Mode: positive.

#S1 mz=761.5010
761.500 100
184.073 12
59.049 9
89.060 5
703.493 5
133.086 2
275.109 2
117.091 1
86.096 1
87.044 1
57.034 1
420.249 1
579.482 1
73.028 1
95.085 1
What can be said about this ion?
Fragments with one fitting formula: 133.086 C6H13O3+, 117.091 C6H13O2+, 89.060 C4H9O2+, 87.044 C4H7O2+, 86.096 C5H12N+, 73.028 C3H5O2+, 59.049 C3H7O+, 57.034 C3H5O+. No formula scored well. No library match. Observed at 532 s.

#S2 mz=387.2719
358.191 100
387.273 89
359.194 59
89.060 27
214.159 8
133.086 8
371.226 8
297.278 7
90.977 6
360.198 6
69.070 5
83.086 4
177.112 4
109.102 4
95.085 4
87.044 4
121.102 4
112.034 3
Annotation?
Fragments with one fitting formula: 133.086 C6H13O3+, 89.060 C4H9O2+. No formula scored well. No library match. Observed at 552 s.

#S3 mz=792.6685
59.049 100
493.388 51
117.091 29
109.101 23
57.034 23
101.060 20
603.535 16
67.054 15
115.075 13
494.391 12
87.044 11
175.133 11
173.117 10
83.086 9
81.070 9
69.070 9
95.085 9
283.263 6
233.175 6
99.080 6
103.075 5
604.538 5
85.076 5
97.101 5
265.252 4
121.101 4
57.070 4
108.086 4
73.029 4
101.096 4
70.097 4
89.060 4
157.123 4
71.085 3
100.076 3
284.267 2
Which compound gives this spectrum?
Best ion formula, uncertain: C48H90NO7+. Observed at 619 s.
Assigned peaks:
  57.034 C3H5O+
  59.049 C3H7O+
  67.054 C5H7+
  69.070 C5H9+
  81.070 C6H9+
  83.086 C6H11+
  87.044 C4H7O2+
  95.085 C7H11+
  97.101 C7H13+
  99.080 C6H11O+
  101.060 C5H9O2+
  103.075 C5H11O2+
  109.101 C8H13+
  115.075 C6H11O2+
  117.091 C6H13O2+
  121.101 C9H13+
  173.117 C9H17O3+
  175.133 C9H19O3+
  233.175 C12H25O4+
  265.252 C18H33O+
  283.263 C18H35O2+
  493.388 C30H53O5+
  603.535 C39H71O4+

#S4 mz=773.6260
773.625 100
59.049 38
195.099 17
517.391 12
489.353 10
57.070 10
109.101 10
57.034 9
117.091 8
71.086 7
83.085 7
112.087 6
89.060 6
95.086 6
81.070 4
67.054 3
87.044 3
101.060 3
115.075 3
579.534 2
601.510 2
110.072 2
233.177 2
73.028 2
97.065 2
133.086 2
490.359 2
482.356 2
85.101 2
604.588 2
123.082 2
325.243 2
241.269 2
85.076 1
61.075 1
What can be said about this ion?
Fragments with one fitting formula: 117.091 C6H13O2+, 115.075 C6H11O2+, 112.087 C5H10N3+, 110.072 C5H8N3+, 109.101 C8H13+, 101.060 C5H9O2+, 95.086 C7H11+, 89.060 C4H9O2+, 87.044 C4H7O2+, 83.085 C6H11+, 81.070 C6H9+, 71.086 C5H11+, 67.054 C5H7+, 59.049 C3H7O+, 57.070 C4H9+, 57.034 C3H5O+. No formula scored well. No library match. Observed at 641 s.

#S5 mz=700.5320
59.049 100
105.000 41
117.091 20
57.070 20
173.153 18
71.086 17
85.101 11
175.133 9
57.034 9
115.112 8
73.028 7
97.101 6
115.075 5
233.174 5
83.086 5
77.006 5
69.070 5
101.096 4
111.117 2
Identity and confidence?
Fragments with one fitting formula: 173.153 C10H21O2+, 117.091 C6H13O2+, 115.112 C7H15O+, 115.075 C6H11O2+, 97.101 C7H13+, 85.101 C6H13+, 73.028 C3H5O2+, 71.086 C5H11+, 59.049 C3H7O+, 57.070 C4H9+, 57.034 C3H5O+. No formula scored well. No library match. Observed at 673 s.

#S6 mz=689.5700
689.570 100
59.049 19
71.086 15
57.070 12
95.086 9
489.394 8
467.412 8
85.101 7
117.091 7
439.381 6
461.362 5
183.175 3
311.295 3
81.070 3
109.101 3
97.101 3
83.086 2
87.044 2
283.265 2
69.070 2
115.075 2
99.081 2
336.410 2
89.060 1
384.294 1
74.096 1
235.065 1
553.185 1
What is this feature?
Fragments with one fitting formula: 117.091 C6H13O2+, 115.075 C6H11O2+, 109.101 C8H13+, 99.081 C6H11O+, 97.101 C7H13+, 95.086 C7H11+, 89.060 C4H9O2+, 87.044 C4H7O2+, 85.101 C6H13+, 83.086 C6H11+, 81.070 C6H9+, 74.096 C4H12N+, 71.086 C5H11+, 69.070 C5H9+, 59.049 C3H7O+, 57.070 C4H9+. No formula scored well. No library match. Observed at 681 s.

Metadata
MS platform: Q Exactive
Method: C18 positive ESI Q Exactive Plus
Run type: blank
Title: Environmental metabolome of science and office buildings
Tags: built environment
Repository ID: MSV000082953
